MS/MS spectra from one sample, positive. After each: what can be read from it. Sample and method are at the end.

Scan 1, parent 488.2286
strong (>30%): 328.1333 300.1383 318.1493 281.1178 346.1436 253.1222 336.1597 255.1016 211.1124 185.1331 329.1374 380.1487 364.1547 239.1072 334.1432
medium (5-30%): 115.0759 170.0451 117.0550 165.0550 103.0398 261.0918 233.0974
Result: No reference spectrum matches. Formula: undetermined. Small ions: 117.0550 C5H9O3+, 115.0759 C6H11O2+, 103.0398 C4H7O3+. RT 6.9 min.

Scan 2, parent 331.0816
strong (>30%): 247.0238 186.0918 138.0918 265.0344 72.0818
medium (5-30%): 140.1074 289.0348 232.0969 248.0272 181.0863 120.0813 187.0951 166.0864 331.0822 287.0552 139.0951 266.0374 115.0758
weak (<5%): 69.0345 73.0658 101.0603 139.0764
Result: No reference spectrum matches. Formula: undetermined. Small ions: 140.1074 C8H14NO+, 138.0918 C8H12NO+, 120.0813 C8H10N+, 115.0758 C6H11O2+. RT 6.9 min.

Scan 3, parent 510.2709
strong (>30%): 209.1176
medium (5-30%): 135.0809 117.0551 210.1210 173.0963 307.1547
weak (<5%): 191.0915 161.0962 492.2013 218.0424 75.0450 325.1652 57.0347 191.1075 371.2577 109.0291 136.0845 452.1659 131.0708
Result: C26H40NO9+; most likely C26H36O9 as [M+NH4]+. No structure assigned. Class: Benzene and substituted derivatives. RT 6.9 min.
Peaks:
307.1547 = C17H23O5+
209.1176 = C12H17O3+
191.0915 = C8H15O5+
173.0963 = C12H13O+
161.0962 = C11H13O+
135.0809 = C9H11O+
117.0551 = C5H9O3+

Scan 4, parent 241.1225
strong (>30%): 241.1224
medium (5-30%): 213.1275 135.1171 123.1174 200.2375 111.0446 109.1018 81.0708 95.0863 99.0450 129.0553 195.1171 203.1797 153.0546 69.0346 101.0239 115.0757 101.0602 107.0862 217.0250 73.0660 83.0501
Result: C16H17O2+; most likely C16H16O2 as [M+H]+. No structure assigned. A better scan would help confirm this. RT 6.9 min.
Peaks:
241.1224 = precursor
213.1275 = C15H17O+
195.1171 = C15H15+
115.0757 = C6H11O2+
111.0446 = C6H7O2+
109.1018 = C8H13+
107.0862 = C8H11+
101.0602 = C5H9O2+
99.0450 = C5H7O2+
95.0863 = C7H11+
83.0501 = C5H7O+
81.0708 = C6H9+
73.0660 = C4H9O+
69.0346 = C4H5O+

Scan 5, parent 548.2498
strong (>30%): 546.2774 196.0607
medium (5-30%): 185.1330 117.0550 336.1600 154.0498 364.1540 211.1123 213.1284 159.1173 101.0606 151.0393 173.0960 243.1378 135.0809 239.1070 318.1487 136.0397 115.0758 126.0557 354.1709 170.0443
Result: C28H38NO10+; most likely C28H37NO10 as [M+H]+. No structure assigned. RT 6.9 min.
Peaks:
364.1540 = C19H24O7+•
354.1709 = C21H24NO4+
336.1600 = C21H22NO3+
318.1487 = C18H22O5+•
243.1378 = C16H19O2+
239.1070 = C16H15O2+
213.1284 = C15H17O+
211.1123 = C15H15O+
196.0607 = C9H10NO4+
185.1330 = C14H17+
173.0960 = C12H13O+
159.1173 = C12H15+
154.0498 = C7H8NO3+
151.0393 = C8H7O3+
136.0397 = C7H6NO2+
135.0809 = C9H11O+
126.0557 = C6H8NO2+
117.0550 = C5H9O3+
115.0758 = C6H11O2+
101.0606 = C5H9O2+

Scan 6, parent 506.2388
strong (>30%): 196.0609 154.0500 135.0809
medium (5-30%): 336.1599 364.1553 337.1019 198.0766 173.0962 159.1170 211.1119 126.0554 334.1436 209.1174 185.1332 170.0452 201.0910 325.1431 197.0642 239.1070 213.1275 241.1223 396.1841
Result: C26H36NO9+; most likely C26H35NO9 as [M+H]+. No structure assigned. RT 7.1 min.
Peaks:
334.1436 = C18H22O6+•
241.1223 = C16H17O2+
239.1070 = C16H15O2+
213.1275 = C15H17O+
211.1119 = C15H15O+
209.1174 = C12H17O3+
201.0910 = C13H13O2+
198.0766 = C9H12NO4+
196.0609 = C9H10NO4+
185.1332 = C14H17+
173.0962 = C12H13O+
170.0452 = C7H8NO4+
159.1170 = C12H15+
154.0500 = C7H8NO3+
135.0809 = C9H11O+
126.0554 = C6H8NO2+

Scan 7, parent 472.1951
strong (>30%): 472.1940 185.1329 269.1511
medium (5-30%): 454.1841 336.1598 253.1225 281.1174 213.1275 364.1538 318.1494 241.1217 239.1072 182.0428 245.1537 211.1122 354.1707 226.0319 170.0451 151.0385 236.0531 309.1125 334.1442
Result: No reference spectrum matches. Tentative formulas, best first: C23H31NNaO8+ 0.23. RT 7.1 min.

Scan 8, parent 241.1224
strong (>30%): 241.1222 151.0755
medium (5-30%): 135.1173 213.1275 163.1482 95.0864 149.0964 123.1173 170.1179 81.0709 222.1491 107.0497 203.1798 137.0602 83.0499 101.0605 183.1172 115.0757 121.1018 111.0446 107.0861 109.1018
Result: C16H17O2+; most likely C16H16O2 as [M+H]+. No structure assigned. RT 7.1 min.
Peaks:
241.1222 = precursor
213.1275 = C15H17O+
183.1172 = C14H15+
151.0755 = C9H11O2+
149.0964 = C10H13O+
137.0602 = C8H9O2+
121.1018 = C9H13+
115.0757 = C6H11O2+
111.0446 = C6H7O2+
109.1018 = C8H13+
107.0861 = C8H11+
107.0497 = C7H7O+
101.0605 = C5H9O2+
95.0864 = C7H11+
83.0499 = C5H7O+
81.0709 = C6H9+

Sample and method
Sample origin: Fusarium fujikuroi
Acquired on: Q Exactive
Material: culture extract
Treatment: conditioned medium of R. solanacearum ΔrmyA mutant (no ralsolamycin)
Medium: low-nitrogen ICI medium (6 mM NH4NO3)
Title: Fusarium
Repository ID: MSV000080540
